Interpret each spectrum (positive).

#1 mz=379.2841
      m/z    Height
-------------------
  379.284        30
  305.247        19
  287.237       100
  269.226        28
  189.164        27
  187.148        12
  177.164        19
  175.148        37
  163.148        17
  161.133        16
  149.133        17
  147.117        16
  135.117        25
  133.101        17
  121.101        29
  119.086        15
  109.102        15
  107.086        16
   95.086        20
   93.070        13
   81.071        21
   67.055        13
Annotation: Ion C23H39O4+, likely [M+H]+ of C23H38O4; structure open. Retention 883 s.
Peak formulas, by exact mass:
- m/z 67.055 C5H7+
- m/z 81.071 C6H9+
- m/z 93.070 C7H9+
- m/z 95.086 C7H11+
- m/z 107.086 C8H11+
- m/z 109.102 C8H13+
- m/z 119.086 C9H11+
- m/z 121.101 C9H13+
- m/z 133.101 C10H13+
- m/z 135.117 C10H15+
- m/z 147.117 C11H15+
- m/z 149.133 C11H17+
- m/z 161.133 C12H17+
- m/z 163.148 C12H19+
- m/z 175.148 C13H19+
- m/z 177.164 C13H21+
- m/z 187.148 C14H19+
- m/z 189.164 C14H21+
- m/z 269.226 C20H29+
- m/z 287.237 C20H31O+ (loss of C3H8O3)
- m/z 305.247 C20H33O2+ (loss of C3H6O2)
- m/z 379.284 C23H39O4+ (precursor)

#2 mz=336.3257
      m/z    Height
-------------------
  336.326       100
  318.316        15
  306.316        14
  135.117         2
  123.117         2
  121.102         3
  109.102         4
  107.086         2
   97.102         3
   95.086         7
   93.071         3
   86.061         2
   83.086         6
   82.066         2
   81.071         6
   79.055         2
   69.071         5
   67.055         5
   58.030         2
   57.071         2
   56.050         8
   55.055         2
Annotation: Tentatively the lipid SPB 22:2;O2 (C22H43NO2, [M+H-H2O]+). Retention 883 s.
Peak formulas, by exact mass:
- m/z 55.055 C4H7+
- m/z 56.050 C3H6N+
- m/z 57.071 C4H9+
- m/z 58.030 C2H4NO+
- m/z 67.055 C5H7+
- m/z 69.071 C5H9+
- m/z 79.055 C6H7+
- m/z 81.071 C6H9+
- m/z 82.066 C5H8N+
- m/z 83.086 C6H11+
- m/z 86.061 C4H8NO+
- m/z 93.071 C7H9+
- m/z 95.086 C7H11+
- m/z 97.102 C7H13+
- m/z 107.086 C8H11+
- m/z 109.102 C8H13+
- m/z 121.102 C9H13+
- m/z 123.117 C9H15+
- m/z 135.117 C10H15+
- m/z 306.316 C21H40N+ (loss of CH2O)
- m/z 318.316 C22H40N+ (loss of H2O)
- m/z 336.326 C22H42NO+ (precursor)

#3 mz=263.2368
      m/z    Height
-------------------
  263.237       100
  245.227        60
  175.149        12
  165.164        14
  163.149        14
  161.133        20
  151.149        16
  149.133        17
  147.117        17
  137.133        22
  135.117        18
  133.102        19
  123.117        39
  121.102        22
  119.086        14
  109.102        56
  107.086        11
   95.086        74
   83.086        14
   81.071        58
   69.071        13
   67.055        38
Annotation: Ion formula C18H31O+; adduct and structure open. Likely class: Fatty Acyls. Retention 883 s.
Peak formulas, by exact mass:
- m/z 67.055 C5H7+
- m/z 69.071 C5H9+
- m/z 81.071 C6H9+
- m/z 83.086 C6H11+
- m/z 95.086 C7H11+
- m/z 107.086 C8H11+
- m/z 109.102 C8H13+
- m/z 119.086 C9H11+
- m/z 121.102 C9H13+
- m/z 123.117 C9H15+
- m/z 133.102 C10H13+
- m/z 135.117 C10H15+
- m/z 137.133 C10H17+
- m/z 147.117 C11H15+
- m/z 149.133 C11H17+
- m/z 151.149 C11H19+
- m/z 161.133 C12H17+
- m/z 163.149 C12H19+
- m/z 165.164 C12H21+ (loss of C6H10O)
- m/z 175.149 C13H19+ (loss of C5H12O)
- m/z 245.227 C18H29+ (loss of H2O)
- m/z 263.237 C18H31O+ (precursor)

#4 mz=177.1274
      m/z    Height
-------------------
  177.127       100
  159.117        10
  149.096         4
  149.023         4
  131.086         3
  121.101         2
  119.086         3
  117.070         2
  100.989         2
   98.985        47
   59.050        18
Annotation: Ion formula C12H17O+; adduct and structure open. Retention 886 s.

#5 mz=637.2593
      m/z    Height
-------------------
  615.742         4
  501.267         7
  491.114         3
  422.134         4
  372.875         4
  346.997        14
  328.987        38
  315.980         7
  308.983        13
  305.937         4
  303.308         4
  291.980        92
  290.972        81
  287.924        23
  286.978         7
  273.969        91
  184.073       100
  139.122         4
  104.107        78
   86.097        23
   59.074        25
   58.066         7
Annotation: Small ions: 104.107 C5H14NO+, 86.097 C5H12N+. Formula: undetermined. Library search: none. Retention 886 s.

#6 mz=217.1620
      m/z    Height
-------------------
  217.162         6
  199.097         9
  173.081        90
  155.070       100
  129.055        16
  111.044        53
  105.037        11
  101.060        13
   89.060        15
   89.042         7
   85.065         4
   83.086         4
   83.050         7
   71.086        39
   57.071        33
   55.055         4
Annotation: Small ions: 71.086 C5H11+. Formula: undetermined. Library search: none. Retention 889 s.

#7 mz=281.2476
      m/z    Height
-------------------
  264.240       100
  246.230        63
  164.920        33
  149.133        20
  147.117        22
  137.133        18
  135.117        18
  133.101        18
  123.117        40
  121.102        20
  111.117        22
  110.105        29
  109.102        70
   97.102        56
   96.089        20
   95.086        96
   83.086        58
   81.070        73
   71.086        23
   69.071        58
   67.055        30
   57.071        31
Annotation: Ion formula C18H33O2+; adduct and structure open. Retention 890 s.
Peak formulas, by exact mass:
- m/z 57.071 C4H9+
- m/z 67.055 C5H7+
- m/z 69.071 C5H9+
- m/z 71.086 C5H11+
- m/z 81.070 C6H9+
- m/z 83.086 C6H11+
- m/z 95.086 C7H11+
- m/z 97.102 C7H13+
- m/z 109.102 C8H13+
- m/z 111.117 C8H15+
- m/z 121.102 C9H13+
- m/z 123.117 C9H15+
- m/z 133.101 C10H13+
- m/z 135.117 C10H15+
- m/z 137.133 C10H17+
- m/z 147.117 C11H15+
- m/z 149.133 C11H17+

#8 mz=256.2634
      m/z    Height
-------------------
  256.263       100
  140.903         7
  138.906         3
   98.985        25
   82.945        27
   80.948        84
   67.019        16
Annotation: Tentative composition C16H34NO+. The call may need more than this one scan. Much of the strong signal is not assigned to this ion. Retention 892 s.

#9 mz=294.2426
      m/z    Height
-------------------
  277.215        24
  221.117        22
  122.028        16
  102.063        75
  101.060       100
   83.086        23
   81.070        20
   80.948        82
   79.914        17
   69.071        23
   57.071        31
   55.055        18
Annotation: Ion formula C18H32NO2+; adduct and structure open. Retention 893 s.

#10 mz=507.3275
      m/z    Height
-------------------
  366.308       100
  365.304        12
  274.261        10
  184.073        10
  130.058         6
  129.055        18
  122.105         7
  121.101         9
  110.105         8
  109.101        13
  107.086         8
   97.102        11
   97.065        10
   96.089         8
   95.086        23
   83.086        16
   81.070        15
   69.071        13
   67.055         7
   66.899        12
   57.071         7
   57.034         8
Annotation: Ion formula C25H49NO7P+; adduct and structure open. What was isolated is the M+1 isotope of that ion. Retention 896 s.

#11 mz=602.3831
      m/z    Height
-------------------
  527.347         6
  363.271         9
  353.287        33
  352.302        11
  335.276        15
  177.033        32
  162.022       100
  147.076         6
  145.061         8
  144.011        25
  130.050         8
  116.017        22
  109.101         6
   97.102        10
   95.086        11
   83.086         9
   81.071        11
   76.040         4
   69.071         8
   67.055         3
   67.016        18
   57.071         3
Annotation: Ion C30H56N3O7S+, likely [M+H]+ of C30H55N3O7S; structure open. Retention 896 s.
Chance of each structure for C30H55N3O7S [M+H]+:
- CCCCCCCCCC(SCC(NC(=O)CCC(N)C(=O)O)C(=O)NCC(=O)O)C(C=O)CCCCCCCC (in silico): 12%
- CCCCCCCCCCCCC=C(SCC(NC(=O)CCC(N)C(=O)O)C(=O)NCC(=O)O)C(O)CCCCC (in silico): 3%
- other: 85%
Peak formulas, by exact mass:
- m/z 69.071 C5H9+
- m/z 81.071 C6H9+
- m/z 83.086 C6H11+
- m/z 95.086 C7H11+
- m/z 97.102 C7H13+
- m/z 109.101 C8H13+
- m/z 116.017 C4H6NOS+
- m/z 130.050 C5H8NO3+
- m/z 144.011 C5H6NO2S+
- m/z 145.061 C5H9N2O3+
- m/z 147.076 C5H11N2O3+
- m/z 162.022 C5H8NO3S+

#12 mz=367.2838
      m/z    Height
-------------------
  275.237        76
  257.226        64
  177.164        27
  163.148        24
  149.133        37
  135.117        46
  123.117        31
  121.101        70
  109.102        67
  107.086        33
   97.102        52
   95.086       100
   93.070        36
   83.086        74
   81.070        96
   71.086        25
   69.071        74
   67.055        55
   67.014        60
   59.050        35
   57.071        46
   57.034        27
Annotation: Tentatively the lipid MG 19:3 (C22H38O4, [M+H]+). Retention 896 s.
Peak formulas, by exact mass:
- m/z 57.034 C3H5O+
- m/z 57.071 C4H9+
- m/z 59.050 C3H7O+
- m/z 67.055 C5H7+
- m/z 69.071 C5H9+
- m/z 71.086 C5H11+
- m/z 81.070 C6H9+
- m/z 83.086 C6H11+
- m/z 93.070 C7H9+
- m/z 95.086 C7H11+
- m/z 97.102 C7H13+
- m/z 107.086 C8H11+
- m/z 109.102 C8H13+
- m/z 121.101 C9H13+
- m/z 123.117 C9H15+
- m/z 135.117 C10H15+
- m/z 149.133 C11H17+
- m/z 163.148 C12H19+
- m/z 177.164 C13H21+
- m/z 257.226 C19H29+
- m/z 275.237 C19H31O+ (loss of C3H8O3)

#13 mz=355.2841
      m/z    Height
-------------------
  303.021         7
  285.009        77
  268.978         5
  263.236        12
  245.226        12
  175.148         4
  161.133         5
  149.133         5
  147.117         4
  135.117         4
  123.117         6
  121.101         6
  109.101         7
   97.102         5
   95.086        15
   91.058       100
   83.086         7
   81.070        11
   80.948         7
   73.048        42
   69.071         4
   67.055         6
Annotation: Ion formula C21H39O4+; adduct and structure open. Much of the strong signal is not assigned to this ion. Retention 899 s.

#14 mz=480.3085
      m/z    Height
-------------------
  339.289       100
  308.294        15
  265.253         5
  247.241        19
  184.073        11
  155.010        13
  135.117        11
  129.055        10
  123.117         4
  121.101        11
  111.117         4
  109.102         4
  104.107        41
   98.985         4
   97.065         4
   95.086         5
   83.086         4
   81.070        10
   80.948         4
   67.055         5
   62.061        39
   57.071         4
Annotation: Ion formula C23H47NO7P+; adduct and structure open. Retention 900 s.
Peak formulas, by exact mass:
- m/z 57.071 C4H9+
- m/z 62.061 C2H8NO+
- m/z 67.055 C5H7+
- m/z 81.070 C6H9+
- m/z 95.086 C7H11+
- m/z 97.065 C6H9O+
- m/z 98.985 H4O4P+
- m/z 104.107 C5H14NO+
- m/z 109.102 C8H13+
- m/z 121.101 C9H13+
- m/z 123.117 C9H15+
- m/z 129.055 C6H9O3+
- m/z 135.117 C10H15+
- m/z 155.010 C3H8O5P+
- m/z 184.073 C5H15NO4P+
- m/z 265.253 C18H33O+

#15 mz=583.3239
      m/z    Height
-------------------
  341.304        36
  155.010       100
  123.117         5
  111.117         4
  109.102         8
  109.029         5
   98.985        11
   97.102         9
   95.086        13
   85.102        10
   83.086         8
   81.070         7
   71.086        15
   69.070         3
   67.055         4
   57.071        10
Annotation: Probably LPI 18:0, C27H53O12P, as [M+H-H2O]+. Retention 903 s.
Peak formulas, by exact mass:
- m/z 57.071 C4H9+
- m/z 71.086 C5H11+
- m/z 81.070 C6H9+
- m/z 83.086 C6H11+
- m/z 85.102 C6H13+
- m/z 95.086 C7H11+
- m/z 97.102 C7H13+
- m/z 98.985 H4O4P+
- m/z 109.029 C6H5O2+
- m/z 109.102 C8H13+
- m/z 123.117 C9H15+
- m/z 155.010 C3H8O5P+

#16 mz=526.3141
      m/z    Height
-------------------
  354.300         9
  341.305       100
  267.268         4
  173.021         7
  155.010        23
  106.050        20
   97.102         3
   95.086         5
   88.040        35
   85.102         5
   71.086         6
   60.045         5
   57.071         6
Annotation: Ion formula C24H49NO9P+; adduct and structure open. Retention 906 s.

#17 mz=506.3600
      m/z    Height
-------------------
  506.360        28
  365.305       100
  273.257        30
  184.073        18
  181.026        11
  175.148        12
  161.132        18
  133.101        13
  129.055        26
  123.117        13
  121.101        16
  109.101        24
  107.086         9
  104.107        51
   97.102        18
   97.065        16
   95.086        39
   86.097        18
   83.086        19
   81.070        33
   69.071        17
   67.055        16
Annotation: Ion formula C26H53NO6P+; adduct and structure open. Retention 906 s.
Peak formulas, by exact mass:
- m/z 67.055 C5H7+
- m/z 69.071 C5H9+
- m/z 81.070 C6H9+
- m/z 83.086 C6H11+
- m/z 86.097 C5H12N+
- m/z 95.086 C7H11+
- m/z 97.065 C6H9O+
- m/z 97.102 C7H13+
- m/z 104.107 C5H14NO+
- m/z 107.086 C8H11+
- m/z 109.101 C8H13+
- m/z 121.101 C9H13+
- m/z 123.117 C9H15+
- m/z 129.055 C6H9O3+
- m/z 133.101 C10H13+
- m/z 161.132 C12H17+
- m/z 175.148 C13H19+
- m/z 181.026 C5H10O5P+
- m/z 184.073 C5H15NO4P+
- m/z 506.360 C26H53NO6P+ (precursor)

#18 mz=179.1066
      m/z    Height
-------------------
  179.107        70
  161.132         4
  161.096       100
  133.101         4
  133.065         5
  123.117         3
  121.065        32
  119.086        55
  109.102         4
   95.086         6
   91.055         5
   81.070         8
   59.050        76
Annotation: Ion C11H15O2+, likely [M+H]+ of C11H14O2; structure open. Retention 909 s.
Peak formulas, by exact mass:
- m/z 59.050 C3H7O+
- m/z 81.070 C6H9+ (loss of C5H6O2)
- m/z 91.055 C7H7+ (loss of C4H8O2)
- m/z 95.086 C7H11+ (loss of C4H4O2)
- m/z 109.102 C8H13+ (loss of C3H2O2)
- m/z 119.086 C9H11+ (loss of C2H4O2)
- m/z 121.065 C8H9O+ (loss of C3H6O)
- m/z 133.065 C9H9O+ (loss of C2H6O)
- m/z 161.096 C11H13O+ (loss of H2O)
- m/z 179.107 C11H15O2+ (precursor)

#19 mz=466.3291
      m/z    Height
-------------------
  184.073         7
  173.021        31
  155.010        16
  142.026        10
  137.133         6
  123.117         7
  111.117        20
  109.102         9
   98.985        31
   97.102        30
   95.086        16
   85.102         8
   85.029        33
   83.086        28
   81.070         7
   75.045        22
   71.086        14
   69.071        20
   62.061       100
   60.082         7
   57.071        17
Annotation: Ion C23H49NO6P+, likely [M+H]+ of C23H48NO6P; structure open. Retention 909 s.
Peak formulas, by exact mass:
- m/z 57.071 C4H9+
- m/z 60.082 C3H10N+
- m/z 62.061 C2H8NO+
- m/z 69.071 C5H9+
- m/z 71.086 C5H11+
- m/z 75.045 C3H7O2+
- m/z 81.070 C6H9+
- m/z 83.086 C6H11+
- m/z 85.029 C4H5O2+
- m/z 85.102 C6H13+
- m/z 95.086 C7H11+
- m/z 97.102 C7H13+
- m/z 98.985 H4O4P+
- m/z 109.102 C8H13+
- m/z 111.117 C8H15+
- m/z 123.117 C9H15+
- m/z 137.133 C10H17+
- m/z 142.026 C2H9NO4P+
- m/z 155.010 C3H8O5P+
- m/z 173.021 C3H10O6P+
- m/z 184.073 C5H15NO4P+

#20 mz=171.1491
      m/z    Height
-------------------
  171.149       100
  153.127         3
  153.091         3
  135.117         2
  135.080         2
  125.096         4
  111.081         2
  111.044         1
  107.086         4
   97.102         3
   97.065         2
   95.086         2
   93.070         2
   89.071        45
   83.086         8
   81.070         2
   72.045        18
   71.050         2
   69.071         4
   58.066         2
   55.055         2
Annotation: Tentatively 3-Cyclohexyl-1,1-dimethylurea, CN(C)C(=O)NC1CCCCC1 or a related isomer (C9H18N2O, [M+H]+). Retention 909 s.
Chance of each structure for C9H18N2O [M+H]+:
- 3-Cyclohexyl-1,1-dimethylurea, CN(C)C(=O)NC1CCCCC1: 30%
- other: 70%
Peak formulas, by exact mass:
- m/z 55.055 C4H7+
- m/z 69.071 C5H9+
- m/z 72.045 C3H6NO+ (loss of C6H13N)
- m/z 81.070 C6H9+ (loss of C3H10N2O)
- m/z 83.086 C6H11+ (loss of C3H8N2O)
- m/z 89.071 C3H9N2O+ (loss of C6H10)
- m/z 93.070 C7H9+ (loss of C2H10N2O)
- m/z 95.086 C7H11+ (loss of C2H8N2O)
- m/z 97.065 C6H9O+ (loss of C3H10N2)
- m/z 97.102 C7H13+ (loss of C2H6N2O)
- m/z 107.086 C8H11+ (loss of CH8N2O)
- m/z 111.081 C7H11O+ (loss of C2H8N2)
- m/z 125.096 C8H13O+ (loss of CH6N2)
- m/z 171.149 C9H19N2O+ (precursor)

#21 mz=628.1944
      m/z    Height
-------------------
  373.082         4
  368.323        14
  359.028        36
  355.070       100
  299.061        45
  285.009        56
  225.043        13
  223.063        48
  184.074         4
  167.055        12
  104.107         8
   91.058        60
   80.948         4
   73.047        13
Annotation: Likely siloxane background ion. Retention 909 s.

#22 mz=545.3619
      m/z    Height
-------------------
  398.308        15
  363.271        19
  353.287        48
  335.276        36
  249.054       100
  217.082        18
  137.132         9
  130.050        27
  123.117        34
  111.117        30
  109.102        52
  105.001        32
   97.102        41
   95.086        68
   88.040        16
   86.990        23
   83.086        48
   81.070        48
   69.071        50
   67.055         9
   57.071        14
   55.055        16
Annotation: Small ions: 137.132 C10H17+, 130.050 C5H8NO3+, 123.117 C9H15+, 111.117 C8H15+, 109.102 C8H13+, 97.102 C7H13+, 95.086 C7H11+, 88.040 C3H6NO2+, 83.086 C6H11+, 81.070 C6H9+, 67.055 C5H7+. Formula: undetermined. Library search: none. Retention 910 s.

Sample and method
Study organism: Bathymodiolus antarcticus|1684310
Acquired on: Q Exactive
Preparation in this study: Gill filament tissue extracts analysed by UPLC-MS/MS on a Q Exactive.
Sample metadata: material: gill filament
Project: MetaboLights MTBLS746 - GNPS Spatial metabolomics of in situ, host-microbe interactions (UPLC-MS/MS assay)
Keywords: GNPS Metabolomics MetaboLights
